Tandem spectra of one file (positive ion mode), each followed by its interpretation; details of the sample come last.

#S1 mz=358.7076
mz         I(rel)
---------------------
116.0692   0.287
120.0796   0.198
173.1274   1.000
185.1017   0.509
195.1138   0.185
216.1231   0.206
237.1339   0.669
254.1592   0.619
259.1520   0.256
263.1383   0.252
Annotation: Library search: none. Formula: undetermined. Elutes at 3.7 min.

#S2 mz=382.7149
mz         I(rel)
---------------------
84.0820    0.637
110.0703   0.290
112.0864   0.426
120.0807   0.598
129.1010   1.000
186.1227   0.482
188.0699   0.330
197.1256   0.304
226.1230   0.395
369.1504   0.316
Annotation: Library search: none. Formula: undetermined. By mass alone: 120.0807 C8H10N+, 112.0864 C5H10N3+, 110.0703 C5H8N3+. Elutes at 3.8 min.

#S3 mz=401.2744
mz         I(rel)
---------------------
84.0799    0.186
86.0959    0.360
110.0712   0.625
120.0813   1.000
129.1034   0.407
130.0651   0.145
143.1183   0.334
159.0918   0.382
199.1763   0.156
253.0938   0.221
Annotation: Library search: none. Formula: undetermined. By mass alone: 159.0918 C10H11N2+, 130.0651 C9H8N+, 86.0959 C5H12N+, 84.0799 C5H10N+. Elutes at 3.7 min.

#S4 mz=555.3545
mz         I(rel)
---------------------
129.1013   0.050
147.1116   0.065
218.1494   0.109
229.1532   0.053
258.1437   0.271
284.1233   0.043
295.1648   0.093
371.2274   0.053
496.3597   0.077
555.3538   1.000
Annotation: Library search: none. Formula: undetermined. Elutes at 3.7 min.

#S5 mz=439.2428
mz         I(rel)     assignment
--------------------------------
86.0957    0.208      C5H12N+
120.0814   0.307      C8H10N+
136.0753   0.131      C8H10NO+
147.1116   0.178      C6H15N2O2+
156.0990   0.115
183.1127   0.137      C9H15N2O2+
201.1232   1.000      C9H17N2O3+
215.1373   0.286
243.1134   0.170
407.2684   0.143
Annotation: Ion formula probably C22H35N2O7+. Elutes at 3.9 min.

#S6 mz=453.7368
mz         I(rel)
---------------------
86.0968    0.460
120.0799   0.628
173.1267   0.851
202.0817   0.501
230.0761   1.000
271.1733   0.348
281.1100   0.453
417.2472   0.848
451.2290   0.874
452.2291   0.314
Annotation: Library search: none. Formula: undetermined. By mass alone: 120.0799 C8H10N+, 86.0968 C5H12N+. Elutes at 3.8 min.

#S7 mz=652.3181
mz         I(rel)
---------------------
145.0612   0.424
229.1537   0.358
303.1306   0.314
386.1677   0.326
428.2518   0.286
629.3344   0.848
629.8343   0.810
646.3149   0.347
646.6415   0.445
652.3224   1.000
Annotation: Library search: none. Formula: undetermined. Elutes at 3.8 min.

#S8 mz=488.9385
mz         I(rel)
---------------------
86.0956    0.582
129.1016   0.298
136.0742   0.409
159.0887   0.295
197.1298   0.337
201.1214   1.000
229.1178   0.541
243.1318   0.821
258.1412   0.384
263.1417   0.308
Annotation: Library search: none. Formula: undetermined. By mass alone: 129.1016 C6H13N2O+, 86.0956 C5H12N+. Elutes at 3.7 min.

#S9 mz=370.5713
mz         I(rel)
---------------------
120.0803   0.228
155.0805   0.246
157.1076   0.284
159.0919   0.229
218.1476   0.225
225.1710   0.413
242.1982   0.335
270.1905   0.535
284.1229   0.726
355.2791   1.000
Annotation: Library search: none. Formula: undetermined. By mass alone: 157.1076 C6H13N4O+, 120.0803 C8H10N+. Elutes at 3.7 min.

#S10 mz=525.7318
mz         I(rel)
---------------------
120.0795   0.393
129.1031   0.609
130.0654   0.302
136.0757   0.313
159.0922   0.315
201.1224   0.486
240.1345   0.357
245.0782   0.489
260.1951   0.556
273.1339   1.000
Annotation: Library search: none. Formula: undetermined. By mass alone: 136.0757 C8H10NO+, 130.0654 C9H8N+. Elutes at 3.8 min.

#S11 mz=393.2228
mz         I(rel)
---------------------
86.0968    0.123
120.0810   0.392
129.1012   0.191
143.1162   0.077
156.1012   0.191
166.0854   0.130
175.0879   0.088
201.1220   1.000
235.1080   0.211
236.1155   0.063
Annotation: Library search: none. Formula: undetermined. By mass alone: 120.0810 C8H10N+, 86.0968 C5H12N+. Elutes at 3.7 min.

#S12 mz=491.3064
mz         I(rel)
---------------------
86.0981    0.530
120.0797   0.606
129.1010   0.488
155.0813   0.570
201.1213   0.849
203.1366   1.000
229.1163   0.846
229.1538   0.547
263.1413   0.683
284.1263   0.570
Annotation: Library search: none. Formula: undetermined. By mass alone: 155.0813 C7H11N2O2+. Elutes at 3.8 min.

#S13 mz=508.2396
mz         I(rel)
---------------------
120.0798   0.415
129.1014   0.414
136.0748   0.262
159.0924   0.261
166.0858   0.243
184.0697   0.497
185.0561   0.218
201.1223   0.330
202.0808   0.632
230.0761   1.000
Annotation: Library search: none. Formula: undetermined. By mass alone: 120.0798 C8H10N+. Elutes at 3.6 min.

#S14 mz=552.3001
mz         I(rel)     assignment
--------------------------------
86.0968    0.421      C5H12N+
120.0800   0.463      C8H10N+
129.1014   0.688      C6H13N2O+
201.1234   0.431      C9H17N2O3+
215.1377   0.402      C10H19N2O3+
258.1457   1.000
295.1642   0.374      C15H23N2O4+
297.1553   0.484      C13H21N4O4+
325.1520   0.321      C16H23NO6+•
496.3619   0.417
Annotation: Ion formula probably C26H42N5O8+. Elutes at 3.7 min.

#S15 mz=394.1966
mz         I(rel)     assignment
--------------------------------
84.0809    0.113      C5H10N+
86.0970    0.115      C5H12N+
103.0525   0.138
120.0796   1.000      C8H10N+
130.0637   0.094
141.1009   0.107      C7H13N2O+
156.1008   0.210      C8H14NO2+
175.0834   0.166
201.1240   0.624
235.1050   0.193
Annotation: C19H28N3O6+; most likely C19H27N3O6 as [M+H]+. No structure assigned. A better scan would help confirm this. Elutes at 3.7 min.
Chance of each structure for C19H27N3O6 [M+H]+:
- Asp-Ile-Phe, CCC(C)C(NC(=O)C(N)CC(=O)O)C(=O)NC(Cc1ccccc1)C(=O)O (14%)
- Asp-Leu-Phe, CC(C)CC(NC(=O)C(N)CC(=O)O)C(=O)NC(Cc1ccccc1)C(=O)O (11%)
- not listed (75%)

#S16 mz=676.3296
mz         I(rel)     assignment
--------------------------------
120.0812   0.518      C8H10N+
157.1370   0.382
159.0934   0.488
215.1352   0.396
227.1035   0.470      C11H11N6+
251.1197   0.334
263.1372   1.000
300.1161   0.337
378.1623   0.458
414.1969   0.366      C17H28N5O7+
Annotation: C31H46N7O10+; most likely C31H45N7O10 as [M+H]+. No structure assigned. A better scan would help confirm this. Elutes at 3.8 min.

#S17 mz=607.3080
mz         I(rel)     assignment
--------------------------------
120.0802   0.949      C8H10N+
157.1325   0.659      C8H17N2O+
177.1019   0.686      C10H13N2O+
185.1280   0.711      C9H17N2O2+
201.0859   0.787      C8H13N2O4+
205.0959   0.803      C11H13N2O2+
242.1496   1.000      C11H20N3O3+
263.1381   0.419      C14H19N2O3+
334.1418   0.429
361.2199   0.631
Annotation: C28H43N6O9+; most likely C28H42N6O9 as [M+H]+. No structure assigned. Elutes at 3.7 min.
Chance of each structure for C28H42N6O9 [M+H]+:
- CC(C)CC(NC(=O)C(C)N)C(=O)NCC(=O)NC(Cc1ccccc1)C(=O)NC(CCC(=O)O)C(=O)NC(C)C(=O)O (in silico) (11%)
- not listed (89%)

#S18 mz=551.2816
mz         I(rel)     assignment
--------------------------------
120.0814   0.476      C8H10N+
132.1036   0.556
187.0704   0.518      C7H11N2O4+
201.1226   0.577      C9H17N2O3+
229.1163   0.647      C8H15N5O3+•
229.1530   0.789
263.1382   0.616      C14H19N2O3+
369.1757   1.000      C16H25N4O6+
509.3065   0.587
527.3138   0.624
Annotation: C25H39N6O8+; most likely C25H38N6O8 as [M+H]+. No structure assigned. A better scan would help confirm this. Elutes at 3.8 min.

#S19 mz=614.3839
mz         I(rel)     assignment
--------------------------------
101.0718   0.206
157.1335   0.307      C8H17N2O+
185.1264   0.184
200.1018   0.401      C8H14N3O3+
299.1694   0.299
313.1855   1.000
341.1837   0.215      C17H27NO6+•
384.2242   0.745
385.2247   0.181
483.2939   0.221
Annotation: Tentatively CCC(C)C(NC(=O)C(NC(=O)C(C)NC(=O)C(C)N)C(C)C)C(=O)NC(CCC(N)=O)C(=O)NC(CC(C)C)C(=O)O or a related isomer (C28H51N7O8, [M+H]+). Elutes at 3.7 min.

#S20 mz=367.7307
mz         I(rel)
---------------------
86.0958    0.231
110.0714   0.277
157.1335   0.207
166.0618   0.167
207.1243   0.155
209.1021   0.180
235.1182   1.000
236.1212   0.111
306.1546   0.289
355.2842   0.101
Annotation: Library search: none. Formula: undetermined. By mass alone: 157.1335 C8H17N2O+, 86.0958 C5H12N+. Elutes at 3.7 min.

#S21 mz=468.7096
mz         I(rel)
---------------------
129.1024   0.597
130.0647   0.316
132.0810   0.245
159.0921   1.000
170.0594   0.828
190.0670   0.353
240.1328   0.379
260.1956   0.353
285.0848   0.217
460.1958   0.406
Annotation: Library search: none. Formula: undetermined. By mass alone: 132.0810 C9H10N+, 130.0647 C9H8N+, 129.1024 C6H13N2O+. Elutes at 3.6 min.

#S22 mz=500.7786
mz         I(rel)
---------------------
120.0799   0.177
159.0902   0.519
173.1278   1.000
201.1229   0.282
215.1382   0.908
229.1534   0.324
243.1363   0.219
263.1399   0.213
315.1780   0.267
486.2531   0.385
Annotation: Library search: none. Formula: undetermined. By mass alone: 173.1278 C8H17N2O2+, 120.0799 C8H10N+. Elutes at 3.7 min.

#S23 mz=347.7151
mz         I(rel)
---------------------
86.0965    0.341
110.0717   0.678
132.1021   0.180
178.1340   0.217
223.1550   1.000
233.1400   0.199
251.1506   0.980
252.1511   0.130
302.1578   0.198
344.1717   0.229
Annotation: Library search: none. Formula: undetermined. By mass alone: 132.1021 C6H14NO2+, 86.0965 C5H12N+. Elutes at 3.8 min.

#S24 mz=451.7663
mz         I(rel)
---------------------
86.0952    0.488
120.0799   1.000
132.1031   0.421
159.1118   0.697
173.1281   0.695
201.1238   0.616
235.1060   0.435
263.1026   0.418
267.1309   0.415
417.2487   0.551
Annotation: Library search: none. Formula: undetermined. By mass alone: 173.1281 C8H17N2O2+, 120.0799 C8H10N+. Elutes at 3.8 min.

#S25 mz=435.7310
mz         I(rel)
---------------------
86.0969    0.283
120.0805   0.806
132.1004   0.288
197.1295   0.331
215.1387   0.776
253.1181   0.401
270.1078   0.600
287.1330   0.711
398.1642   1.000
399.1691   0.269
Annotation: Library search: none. Formula: undetermined. By mass alone: 120.0805 C8H10N+. Elutes at 3.7 min.

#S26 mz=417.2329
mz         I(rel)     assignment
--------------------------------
86.0960    0.375      C5H12N+
110.0700   0.404      C5H8N3+
120.0805   0.215      C8H10N+
129.1021   0.315      C6H13N2O+
130.0649   0.253      C9H8N+
136.0763   0.344
143.1178   0.269      C7H15N2O+
159.0924   0.301
173.1275   0.210      C8H17N2O2+
201.1229   1.000      C9H17N2O3+
Annotation: Ion formula probably C18H33N4O7+. Elutes at 3.6 min.

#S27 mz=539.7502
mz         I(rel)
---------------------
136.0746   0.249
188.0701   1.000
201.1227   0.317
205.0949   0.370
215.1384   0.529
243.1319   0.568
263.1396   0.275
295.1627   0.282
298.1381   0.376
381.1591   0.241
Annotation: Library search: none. Formula: undetermined. Elutes at 3.7 min.

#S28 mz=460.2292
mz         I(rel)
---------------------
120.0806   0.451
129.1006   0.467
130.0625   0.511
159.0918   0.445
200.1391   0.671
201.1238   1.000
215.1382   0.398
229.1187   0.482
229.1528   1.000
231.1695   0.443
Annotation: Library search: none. Formula: undetermined. By mass alone: 159.0918 C10H11N2+, 120.0806 C8H10N+. Elutes at 3.7 min.

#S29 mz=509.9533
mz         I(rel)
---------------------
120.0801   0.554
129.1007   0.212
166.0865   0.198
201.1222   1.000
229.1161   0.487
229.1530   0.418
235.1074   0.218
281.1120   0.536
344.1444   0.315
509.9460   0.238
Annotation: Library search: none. Formula: undetermined. By mass alone: 166.0865 C9H12NO2+, 120.0801 C8H10N+. Elutes at 3.8 min.

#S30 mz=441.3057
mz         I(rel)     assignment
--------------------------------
86.0986    0.118
110.0713   0.167      C5H8N3+
115.0865   0.116      C5H11N2O+
120.0800   0.167      C8H10N+
129.1002   0.219
187.1433   0.162      C9H19N2O2+
197.1287   0.097      C10H17N2O2+
215.1382   1.000      C10H19N2O3+
227.1108   0.115
229.1555   0.192
Annotation: C22H41N4O5+; most likely C22H40N4O5 as [M+H]+. No structure assigned. A better scan would help confirm this. Elutes at 3.6 min.

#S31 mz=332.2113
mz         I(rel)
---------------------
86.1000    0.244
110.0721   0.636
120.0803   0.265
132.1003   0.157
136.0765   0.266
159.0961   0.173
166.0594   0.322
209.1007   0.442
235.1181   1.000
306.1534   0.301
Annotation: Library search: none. Formula: undetermined. By mass alone: 120.0803 C8H10N+. Elutes at 3.7 min.

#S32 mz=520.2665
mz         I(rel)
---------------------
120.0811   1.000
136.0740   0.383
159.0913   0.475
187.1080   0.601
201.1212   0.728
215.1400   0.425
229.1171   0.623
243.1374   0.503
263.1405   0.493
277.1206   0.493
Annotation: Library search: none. Formula: undetermined. By mass alone: 159.0913 C10H11N2+, 120.0811 C8H10N+. Elutes at 3.8 min.

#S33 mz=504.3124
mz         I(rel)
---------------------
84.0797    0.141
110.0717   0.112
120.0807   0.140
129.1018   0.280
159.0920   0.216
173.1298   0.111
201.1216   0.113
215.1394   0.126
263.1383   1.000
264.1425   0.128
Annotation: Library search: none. Formula: undetermined. By mass alone: 129.1018 C6H13N2O+, 120.0807 C8H10N+. Elutes at 3.6 min.

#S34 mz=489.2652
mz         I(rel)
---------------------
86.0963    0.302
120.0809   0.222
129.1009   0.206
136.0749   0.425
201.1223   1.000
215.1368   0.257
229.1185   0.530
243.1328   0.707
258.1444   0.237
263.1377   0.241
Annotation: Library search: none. Formula: undetermined. By mass alone: 120.0809 C8H10N+, 86.0963 C5H12N+. Elutes at 3.7 min.

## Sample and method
Organism: Homo sapiens
Acquired on: maXis
Study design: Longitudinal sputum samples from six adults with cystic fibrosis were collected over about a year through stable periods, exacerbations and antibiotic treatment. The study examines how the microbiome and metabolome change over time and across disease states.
Clinical group: cystic fibrosis
Extract: ethyl acetate and methanol
Material: sputum
Method: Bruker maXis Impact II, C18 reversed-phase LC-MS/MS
Project: Longitudinal CF Sputum Samples
